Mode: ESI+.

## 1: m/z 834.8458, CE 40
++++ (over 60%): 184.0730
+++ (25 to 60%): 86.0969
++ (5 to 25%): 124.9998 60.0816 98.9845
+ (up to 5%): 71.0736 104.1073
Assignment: By mass alone: 86.0969 C5H12N+, 60.0816 C3H10N+. The spectrum may be mixed. Retention time: 8.4 min.

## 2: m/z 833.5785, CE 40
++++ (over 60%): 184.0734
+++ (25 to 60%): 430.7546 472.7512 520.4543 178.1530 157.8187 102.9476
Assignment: Ion formula probably C47H82N2O8P+. The spectrum may be mixed. Retention time: 8.4 min.

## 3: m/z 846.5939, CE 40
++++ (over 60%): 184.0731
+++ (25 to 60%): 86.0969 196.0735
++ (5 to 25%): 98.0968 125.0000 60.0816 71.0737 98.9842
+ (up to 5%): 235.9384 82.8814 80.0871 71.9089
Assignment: Ion C49H85NO8P+, likely [M+H]+ of C49H84NO8P; structure open. Retention time: 8.4 min.
Peaks: 60.0816 C3H10N+ | 86.0969 C5H12N+ | 98.0968 C6H12N+ | 98.9842 H4O4P+ | 125.0000 C2H6O4P+ | 184.0731 C5H15NO4P+ | 196.0735 C6H15NO4P+

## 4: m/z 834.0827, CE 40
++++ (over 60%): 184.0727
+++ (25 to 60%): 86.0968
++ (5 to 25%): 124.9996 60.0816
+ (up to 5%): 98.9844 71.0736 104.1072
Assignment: By mass alone: 86.0968 C5H12N+, 60.0816 C3H10N+. The spectrum may be mixed. Retention time: 8.4 min.

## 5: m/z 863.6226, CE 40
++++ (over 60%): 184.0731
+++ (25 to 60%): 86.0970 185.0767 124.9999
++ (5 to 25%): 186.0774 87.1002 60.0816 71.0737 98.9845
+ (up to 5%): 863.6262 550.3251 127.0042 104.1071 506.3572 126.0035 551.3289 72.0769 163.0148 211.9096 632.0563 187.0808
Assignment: Ion formula probably C49H88N2O8P+. Another ion of the same compound would help confirm this. Retention time: 8.5 min.
Peaks: 60.0816 C3H10N+ | 86.0970 C5H12N+ | 98.9845 H4O4P+ | 124.9999 C2H6O4P+ | 184.0731 C5H15NO4P+ | 863.6262 C49H88N2O8P+ precursor

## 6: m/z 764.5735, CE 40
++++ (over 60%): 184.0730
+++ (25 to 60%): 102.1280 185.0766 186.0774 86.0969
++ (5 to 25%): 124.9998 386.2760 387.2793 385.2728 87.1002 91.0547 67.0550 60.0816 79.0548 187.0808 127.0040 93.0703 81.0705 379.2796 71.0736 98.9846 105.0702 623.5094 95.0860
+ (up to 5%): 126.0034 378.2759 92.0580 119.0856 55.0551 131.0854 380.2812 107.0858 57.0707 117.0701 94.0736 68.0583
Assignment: By mass alone: 105.0702 C8H9+, 102.1280 C6H16N+, 95.0860 C7H11+, 93.0703 C7H9+, 91.0547 C7H7+, 86.0969 C5H12N+, 81.0705 C6H9+, 79.0548 C6H7+, 67.0550 C5H7+, 60.0816 C3H10N+. The spectrum may be mixed. Retention time: 9.0 min.

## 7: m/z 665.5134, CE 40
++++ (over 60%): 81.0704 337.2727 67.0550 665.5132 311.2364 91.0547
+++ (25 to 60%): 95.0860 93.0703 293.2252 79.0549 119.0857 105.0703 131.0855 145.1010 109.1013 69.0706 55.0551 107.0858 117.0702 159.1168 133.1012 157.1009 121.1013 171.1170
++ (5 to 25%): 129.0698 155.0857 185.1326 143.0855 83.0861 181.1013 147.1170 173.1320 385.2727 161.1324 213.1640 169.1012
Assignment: Ion C43H69O5+, likely [M+H]+ of C43H68O5; structure open. Likely class: Glycerolipids. Retention time: 8.6 min.
Peaks: 55.0551 C4H7+ | 67.0550 C5H7+ | 69.0706 C5H9+ | 79.0549 C6H7+ | 81.0704 C6H9+ | 83.0861 C6H11+ | 91.0547 C7H7+ | 93.0703 C7H9+ | 95.0860 C7H11+ | 105.0703 C8H9+ | 107.0858 C8H11+ | 109.1013 C8H13+ | 117.0702 C9H9+ | 119.0857 C9H11+ | 121.1013 C9H13+ | 129.0698 C10H9+ | 131.0855 C10H11+ | 133.1012 C10H13+ | 143.0855 C11H11+ | 145.1010 C11H13+ | 147.1170 C11H15+ | 155.0857 C12H11+ | 157.1009 C12H13+ | 159.1168 C12H15+ | 161.1324 C12H17+ | 169.1012 C13H13+ | 171.1170 C13H15+ | 181.1013 C14H13+ | 185.1326 C14H17+ | 213.1640 C16H21+ | 311.2364 C22H31O+ | 385.2727 C25H37O3+ | 665.5132 C43H69O5+ precursor

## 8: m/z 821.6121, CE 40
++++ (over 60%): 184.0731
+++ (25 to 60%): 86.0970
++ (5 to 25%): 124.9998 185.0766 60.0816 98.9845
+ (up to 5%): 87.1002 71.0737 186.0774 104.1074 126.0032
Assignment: Ion formula probably C47H86N2O7P+. Another ion of the same compound would help confirm this. The spectrum may be mixed. Retention time: 7.6 min.
Peaks: 60.0816 C3H10N+ | 86.0970 C5H12N+ | 98.9845 H4O4P+ | 124.9998 C2H6O4P+ | 184.0731 C5H15NO4P+

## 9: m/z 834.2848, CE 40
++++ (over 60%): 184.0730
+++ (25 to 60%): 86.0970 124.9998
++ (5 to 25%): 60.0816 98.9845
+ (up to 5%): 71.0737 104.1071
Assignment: By mass alone: 86.0970 C5H12N+, 60.0816 C3H10N+. The spectrum may be mixed. Retention time: 8.4 min.

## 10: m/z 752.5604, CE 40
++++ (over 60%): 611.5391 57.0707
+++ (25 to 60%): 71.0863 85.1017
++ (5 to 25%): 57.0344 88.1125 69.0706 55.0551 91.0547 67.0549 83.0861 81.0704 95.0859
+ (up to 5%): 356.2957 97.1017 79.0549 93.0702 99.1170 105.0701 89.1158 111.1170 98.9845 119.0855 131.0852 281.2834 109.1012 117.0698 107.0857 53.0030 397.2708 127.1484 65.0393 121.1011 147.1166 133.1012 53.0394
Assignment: Probably PE O-38:5, C43H78NO7P, as [M+H]+. Retention time: 9.0 min.
Peaks: 55.0551 C4H7+ | 57.0344 C3H5O+ | 57.0707 C4H9+ | 67.0549 C5H7+ | 69.0706 C5H9+ | 71.0863 C5H11+ | 79.0549 C6H7+ | 81.0704 C6H9+ | 83.0861 C6H11+ | 85.1017 C6H13+ | 88.1125 C5H14N+ | 91.0547 C7H7+ | 95.0859 C7H11+ | 97.1017 C7H13+ | 356.2957 C24H38NO+ | 611.5391 C41H71O3+

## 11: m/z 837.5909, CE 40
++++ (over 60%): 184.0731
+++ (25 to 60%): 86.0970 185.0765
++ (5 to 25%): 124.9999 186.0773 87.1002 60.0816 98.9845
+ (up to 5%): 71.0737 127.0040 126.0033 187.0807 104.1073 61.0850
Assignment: By mass alone: 86.0970 C5H12N+, 60.0816 C3H10N+. The spectrum may be mixed. Retention time: 8.3 min.

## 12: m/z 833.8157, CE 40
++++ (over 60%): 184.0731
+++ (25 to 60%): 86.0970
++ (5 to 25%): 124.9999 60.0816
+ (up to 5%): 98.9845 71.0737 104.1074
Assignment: By mass alone: 86.0970 C5H12N+, 60.0816 C3H10N+. The spectrum may be mixed. Retention time: 8.4 min.

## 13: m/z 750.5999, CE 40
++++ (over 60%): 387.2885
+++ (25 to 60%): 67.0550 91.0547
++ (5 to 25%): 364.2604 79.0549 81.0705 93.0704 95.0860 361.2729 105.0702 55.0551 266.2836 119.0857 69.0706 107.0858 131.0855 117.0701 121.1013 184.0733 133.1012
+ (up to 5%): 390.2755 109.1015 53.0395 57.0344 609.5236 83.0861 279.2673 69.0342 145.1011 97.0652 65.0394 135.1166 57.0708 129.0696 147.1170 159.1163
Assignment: Tentative formulas, best first: C41H85NO8P+ 0.68; C48H80NO5+ 0.30. If right, neutral C41H84NO8P, [M+H]+. Under C41H85NO8P+: assigned ions: 609.5236 C34H74O6P+, 387.2885 C25H39O3+, 364.2604 C18H39NO4P+, 361.2729 C23H37O3+, 266.2836 C18H36N+, 184.0733 C5H15NO4P+, 133.1012 C10H13+, 131.0855 C10H11+, 121.1013 C9H13+, 119.0857 C9H11+, 117.0701 C9H9+, 109.1015 C8H13+, 107.0858 C8H11+, 105.0702 C8H9+, 95.0860 C7H11+, 93.0704 C7H9+, 91.0547 C7H7+, 83.0861 C6H11+, 81.0705 C6H9+, 79.0549 C6H7+, 69.0706 C5H9+, 67.0550 C5H7+, 57.0344 C3H5O+, 55.0551 C4H7+, 53.0395 C4H5+. The spectrum may be mixed. Retention time: 8.5 min.

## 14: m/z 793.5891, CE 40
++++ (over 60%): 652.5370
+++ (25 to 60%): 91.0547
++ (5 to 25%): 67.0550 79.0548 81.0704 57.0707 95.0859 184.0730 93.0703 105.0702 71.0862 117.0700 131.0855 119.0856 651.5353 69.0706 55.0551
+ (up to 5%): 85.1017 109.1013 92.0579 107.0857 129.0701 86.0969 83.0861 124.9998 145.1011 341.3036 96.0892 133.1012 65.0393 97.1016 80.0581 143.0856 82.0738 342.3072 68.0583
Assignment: Probably PC O-38:6, C46H82NO7P, as [M+H]+. What was isolated is the M+1 isotope of that ion. The spectrum may be mixed. Retention time: 8.9 min.

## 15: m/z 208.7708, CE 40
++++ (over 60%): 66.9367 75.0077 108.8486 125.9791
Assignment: Reads as inorganic or metal-containing ion. Retention time: 8.3 min.

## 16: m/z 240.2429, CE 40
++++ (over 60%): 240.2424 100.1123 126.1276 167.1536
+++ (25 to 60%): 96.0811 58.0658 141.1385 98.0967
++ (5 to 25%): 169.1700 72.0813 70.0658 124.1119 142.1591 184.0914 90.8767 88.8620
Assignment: By mass alone: 169.1700 C10H21N2+, 142.1591 C9H20N+, 141.1385 C8H17N2+, 126.1276 C8H16N+, 124.1119 C8H14N+, 100.1123 C6H14N+, 98.0967 C6H12N+, 96.0811 C6H10N+, 72.0813 C4H10N+, 70.0658 C4H8N+, 58.0658 C3H8N+. Possible markers: 70.0658 (proline immonium). Retention time: 8.0 min.

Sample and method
Species: Mus musculus
Instrument: Thermo Q Exactive Plus Orbitrap
This injection: treatment: sham surgery (control); time: 2 weeks post-surgery; material: heart; method: positive ion mode, reversed phase C18; genotype: Fgf21 floxed control (wild type); sample source: Heart
Data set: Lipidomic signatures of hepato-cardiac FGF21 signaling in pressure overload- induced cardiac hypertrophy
